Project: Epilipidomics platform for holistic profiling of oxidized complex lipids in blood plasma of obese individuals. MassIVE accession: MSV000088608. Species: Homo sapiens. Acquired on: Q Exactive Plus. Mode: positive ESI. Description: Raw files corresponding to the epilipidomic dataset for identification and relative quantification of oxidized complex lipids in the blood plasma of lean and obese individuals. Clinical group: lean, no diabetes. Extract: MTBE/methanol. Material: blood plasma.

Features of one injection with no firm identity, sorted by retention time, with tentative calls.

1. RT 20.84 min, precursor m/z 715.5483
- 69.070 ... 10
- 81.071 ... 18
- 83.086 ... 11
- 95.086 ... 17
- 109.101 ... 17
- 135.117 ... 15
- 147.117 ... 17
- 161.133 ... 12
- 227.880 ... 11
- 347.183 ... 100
Small ions: 161.133 C12H17+, 109.101 C8H13+, 95.086 C7H11+, 83.086 C6H11+, 81.071 C6H9+, 69.070 C5H9+. No confident formula. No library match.

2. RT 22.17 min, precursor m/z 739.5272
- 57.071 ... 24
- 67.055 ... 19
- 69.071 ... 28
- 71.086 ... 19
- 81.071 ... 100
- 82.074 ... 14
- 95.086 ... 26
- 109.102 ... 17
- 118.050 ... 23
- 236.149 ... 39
Small ions: 118.050 C4H8NO3+, 109.102 C8H13+, 95.086 C7H11+, 81.071 C6H9+, 71.086 C5H11+. No confident formula. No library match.

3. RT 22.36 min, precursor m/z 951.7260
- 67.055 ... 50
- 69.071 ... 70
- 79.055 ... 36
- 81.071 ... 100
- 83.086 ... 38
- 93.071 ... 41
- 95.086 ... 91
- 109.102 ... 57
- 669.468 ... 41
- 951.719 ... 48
Small ions: 109.102 C8H13+, 95.086 C7H11+, 93.071 C7H9+, 83.086 C6H11+, 81.071 C6H9+, 79.055 C6H7+. No confident formula. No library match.

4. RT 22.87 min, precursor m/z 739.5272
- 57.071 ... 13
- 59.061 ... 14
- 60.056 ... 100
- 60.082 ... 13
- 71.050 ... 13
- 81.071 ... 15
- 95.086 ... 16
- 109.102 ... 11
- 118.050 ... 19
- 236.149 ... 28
Small ions: 118.050 C4H8NO3+, 109.102 C8H13+, 95.086 C7H11+, 81.071 C6H9+, 71.050 C4H7O+. No confident formula. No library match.

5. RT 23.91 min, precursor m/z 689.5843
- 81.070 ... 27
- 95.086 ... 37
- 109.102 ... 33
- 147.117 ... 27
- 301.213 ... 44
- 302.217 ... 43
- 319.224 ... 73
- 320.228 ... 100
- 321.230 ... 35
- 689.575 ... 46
Small ions: 109.102 C8H13+, 95.086 C7H11+, 81.070 C6H9+. No confident formula. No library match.
